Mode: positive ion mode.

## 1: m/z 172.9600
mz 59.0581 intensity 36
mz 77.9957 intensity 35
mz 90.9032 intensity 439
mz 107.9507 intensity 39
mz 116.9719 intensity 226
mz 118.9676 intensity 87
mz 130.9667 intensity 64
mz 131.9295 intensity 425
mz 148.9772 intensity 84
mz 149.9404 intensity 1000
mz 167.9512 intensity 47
Reads as inorganic or metal-containing ion. Retention time: 9.2 min.

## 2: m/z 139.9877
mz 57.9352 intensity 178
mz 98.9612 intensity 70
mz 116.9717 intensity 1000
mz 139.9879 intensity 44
Reads as inorganic or metal-containing ion. Retention time: 9.8 min.

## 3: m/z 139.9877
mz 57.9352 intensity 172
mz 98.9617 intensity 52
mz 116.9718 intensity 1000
Reads as inorganic or metal-containing ion. Retention time: 10.3 min.

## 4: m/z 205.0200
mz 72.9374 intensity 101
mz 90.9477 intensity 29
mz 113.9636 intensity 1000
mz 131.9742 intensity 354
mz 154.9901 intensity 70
Reads as inorganic or metal-containing ion. Retention time: 9.3 min.

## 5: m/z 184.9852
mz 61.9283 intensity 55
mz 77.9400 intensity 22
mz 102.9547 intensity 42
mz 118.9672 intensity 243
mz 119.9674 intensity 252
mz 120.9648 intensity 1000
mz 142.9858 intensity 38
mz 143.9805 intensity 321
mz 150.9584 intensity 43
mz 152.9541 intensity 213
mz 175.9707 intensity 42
Reads as inorganic or metal-containing ion. Retention time: 9.6 min.

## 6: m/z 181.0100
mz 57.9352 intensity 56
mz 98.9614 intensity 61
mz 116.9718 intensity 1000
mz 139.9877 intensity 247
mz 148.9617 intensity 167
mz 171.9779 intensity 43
Reads as inorganic or metal-containing ion. Retention time: 9.4 min.

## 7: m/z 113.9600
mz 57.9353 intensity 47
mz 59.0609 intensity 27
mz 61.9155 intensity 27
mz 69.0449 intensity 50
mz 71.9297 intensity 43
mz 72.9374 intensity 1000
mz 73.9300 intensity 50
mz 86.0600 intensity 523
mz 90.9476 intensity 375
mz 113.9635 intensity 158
Reads as inorganic or metal-containing ion. Retention time: 9.3 min.

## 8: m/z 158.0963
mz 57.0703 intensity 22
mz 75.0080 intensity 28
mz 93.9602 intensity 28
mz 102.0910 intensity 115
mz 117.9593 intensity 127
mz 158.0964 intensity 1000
Reads as inorganic or metal-containing ion. A better scan would help confirm this. Retention time: 9.4 min.

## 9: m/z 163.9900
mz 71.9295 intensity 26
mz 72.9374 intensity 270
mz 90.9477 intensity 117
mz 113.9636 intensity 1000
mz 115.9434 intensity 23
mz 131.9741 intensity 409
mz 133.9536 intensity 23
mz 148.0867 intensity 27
Reads as inorganic or metal-containing ion. Retention time: 9.3 min.

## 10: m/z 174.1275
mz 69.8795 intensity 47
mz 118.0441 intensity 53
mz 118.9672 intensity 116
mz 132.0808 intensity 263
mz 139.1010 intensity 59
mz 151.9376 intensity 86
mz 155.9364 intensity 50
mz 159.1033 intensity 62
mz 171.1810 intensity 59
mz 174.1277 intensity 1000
Ion formula C12H16N+; adduct and structure open. Retention time: 9.4 min.

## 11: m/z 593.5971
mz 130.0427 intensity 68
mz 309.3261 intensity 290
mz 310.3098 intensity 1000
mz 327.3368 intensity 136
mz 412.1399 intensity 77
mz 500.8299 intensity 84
Likely CCCCCCCCCCCCCCCCCC(=O)NCCNC(=O)CCCCCCCCCCCCCCCCC or a close isomer (C38H76N2O2, [M+H]+). Class: Fatty Acyls. Retention time: 10.0 min.
Annotated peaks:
  327.3368 = C20H43N2O+
  310.3098 = C20H40NO+
  309.3261 = C20H41N2+
Ranked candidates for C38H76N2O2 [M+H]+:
  0.74 CCCCCCCCCCCCCCCCCC(=O)NCCNC(=O)CCCCCCCCCCCCCCCCC
  0.26 none of these

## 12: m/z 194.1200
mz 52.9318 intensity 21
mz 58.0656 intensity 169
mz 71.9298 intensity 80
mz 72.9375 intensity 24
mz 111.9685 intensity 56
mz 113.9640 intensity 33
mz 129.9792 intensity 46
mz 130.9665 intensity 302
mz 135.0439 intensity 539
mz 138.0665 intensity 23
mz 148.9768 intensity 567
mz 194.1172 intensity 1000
Likely formula C11H15NO2 ([M+H]+, ion C11H16NO2+). Retention time: 9.2 min.

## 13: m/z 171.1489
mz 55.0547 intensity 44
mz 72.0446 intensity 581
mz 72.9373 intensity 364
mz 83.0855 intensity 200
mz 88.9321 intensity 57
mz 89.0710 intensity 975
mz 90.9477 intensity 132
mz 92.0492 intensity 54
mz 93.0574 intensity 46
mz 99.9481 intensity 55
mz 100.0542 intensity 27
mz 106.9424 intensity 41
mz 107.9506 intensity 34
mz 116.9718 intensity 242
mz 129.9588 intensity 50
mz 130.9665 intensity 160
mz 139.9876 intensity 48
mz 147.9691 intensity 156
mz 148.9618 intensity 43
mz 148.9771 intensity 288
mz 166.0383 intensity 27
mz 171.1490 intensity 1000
Tentatively 3-Cyclohexyl-1,1-dimethylurea, CN(C)C(=O)NC1CCCCC1 (C9H18N2O, [M+H]+). Retention time: 9.2 min.
Annotated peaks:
  171.1490 = C9H19N2O+ precursor
  92.0492 = C6H6N+ (loss of C3H13NO)
  89.0710 = C3H9N2O+ (loss of C6H10)
  83.0855 = C6H11+ (loss of C3H8N2O)
  72.0446 = C3H6NO+ (loss of C6H13N)
  55.0547 = C4H7+
Ranked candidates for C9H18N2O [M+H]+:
  0.59 3-Cyclohexyl-1,1-dimethylurea, CN(C)C(=O)NC1CCCCC1
  0.41 none of these

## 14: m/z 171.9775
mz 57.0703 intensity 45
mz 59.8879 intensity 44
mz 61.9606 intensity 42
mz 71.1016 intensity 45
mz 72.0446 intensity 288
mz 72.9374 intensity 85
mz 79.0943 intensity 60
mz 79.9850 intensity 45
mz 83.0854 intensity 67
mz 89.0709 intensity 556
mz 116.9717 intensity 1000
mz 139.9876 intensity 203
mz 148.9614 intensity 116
No confident match or formula. Retention time: 9.7 min.

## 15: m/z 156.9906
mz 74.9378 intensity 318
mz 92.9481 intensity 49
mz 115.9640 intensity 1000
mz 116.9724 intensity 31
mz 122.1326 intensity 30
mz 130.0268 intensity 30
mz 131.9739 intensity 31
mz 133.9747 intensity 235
Reads as inorganic or metal-containing ion. Retention time: 9.6 min.

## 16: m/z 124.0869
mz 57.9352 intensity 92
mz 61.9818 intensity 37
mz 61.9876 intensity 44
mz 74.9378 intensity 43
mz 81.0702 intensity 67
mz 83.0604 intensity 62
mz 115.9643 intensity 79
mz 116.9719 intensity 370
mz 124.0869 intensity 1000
Reads as inorganic or metal-containing ion. Retention time: 9.7 min.

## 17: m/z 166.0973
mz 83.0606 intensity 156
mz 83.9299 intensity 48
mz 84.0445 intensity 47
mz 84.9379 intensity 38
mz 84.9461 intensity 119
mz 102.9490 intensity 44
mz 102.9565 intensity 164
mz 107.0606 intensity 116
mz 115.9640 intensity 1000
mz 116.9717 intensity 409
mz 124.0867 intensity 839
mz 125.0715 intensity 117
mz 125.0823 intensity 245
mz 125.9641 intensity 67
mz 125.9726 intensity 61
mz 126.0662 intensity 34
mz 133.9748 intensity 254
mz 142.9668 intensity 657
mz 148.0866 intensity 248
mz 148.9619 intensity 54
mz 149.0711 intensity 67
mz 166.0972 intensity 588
Tentative composition C8H12N3O+. A better scan would help confirm this. Much of the strong signal is not assigned to this ion. Retention time: 9.2 min.

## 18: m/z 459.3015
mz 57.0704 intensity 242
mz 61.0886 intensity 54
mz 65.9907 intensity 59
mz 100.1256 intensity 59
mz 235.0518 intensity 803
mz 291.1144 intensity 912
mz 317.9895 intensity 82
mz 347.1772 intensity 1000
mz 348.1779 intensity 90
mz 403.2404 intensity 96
Likely formula C28H43O3P ([M+H]+, ion C28H44O3P+). Retention time: 9.1 min.
Annotated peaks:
  403.2404 = C24H36O3P+ (loss of C4H8)
  347.1772 = C20H28O3P+
  291.1144 = C16H20O3P+
  235.0518 = C12H12O3P+
  57.0704 = C4H9+
Ranked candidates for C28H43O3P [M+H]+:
  0.49 bis(2,4-ditert-butylphenyl) hydrogen phosphite, CC(C)(C)c1ccc(OP(O)Oc2ccc(C(C)(C)C)cc2C(C)(C)C)c(C(C)(C)C)c1
  0.03 bis(3,5-ditert-butylphenyl) hydrogen phosphite, CC(C)(C)c1cc(OP(O)Oc2cc(C(C)(C)C)cc(C(C)(C)C)c2)cc(C(C)(C)C)c1
  0.03 bis(3,4-ditert-butylphenyl) hydrogen phosphite, CC(C)(C)c1ccc(OP(O)Oc2ccc(C(C)(C)C)c(C(C)(C)C)c2)cc1C(C)(C)C
  0.45 none of these

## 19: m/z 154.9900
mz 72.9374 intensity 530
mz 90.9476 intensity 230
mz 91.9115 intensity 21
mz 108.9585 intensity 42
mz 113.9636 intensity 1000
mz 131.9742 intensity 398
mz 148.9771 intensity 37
Reads as inorganic or metal-containing ion. Retention time: 9.3 min.

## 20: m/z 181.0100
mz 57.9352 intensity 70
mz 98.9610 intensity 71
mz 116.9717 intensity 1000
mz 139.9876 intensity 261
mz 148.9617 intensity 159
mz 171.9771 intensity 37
Reads as inorganic or metal-containing ion. Retention time: 9.9 min.

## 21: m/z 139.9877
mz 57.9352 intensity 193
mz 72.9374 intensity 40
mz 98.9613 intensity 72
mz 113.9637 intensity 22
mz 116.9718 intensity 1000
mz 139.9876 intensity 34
Reads as inorganic or metal-containing ion. A better scan would help confirm this. Retention time: 9.3 min.

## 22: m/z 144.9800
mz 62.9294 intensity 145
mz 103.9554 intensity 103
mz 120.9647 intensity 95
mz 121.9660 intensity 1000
Reads as inorganic or metal-containing ion. Retention time: 9.7 min.

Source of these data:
Source: Mus musculus
MS platform: Q Exactive
Method: C18 reverse phase, positive mode, Q Exactive
Strain: C57BL/6N
Time: necropsy
Sleep: sleep deprivation
Treatment: BBS (control)
Extract: methanol-water (1:1)
Material: stool
Latitude and longitude as deposited: 42.06 N, 87.67 W
Study: ONR Primary - Stool
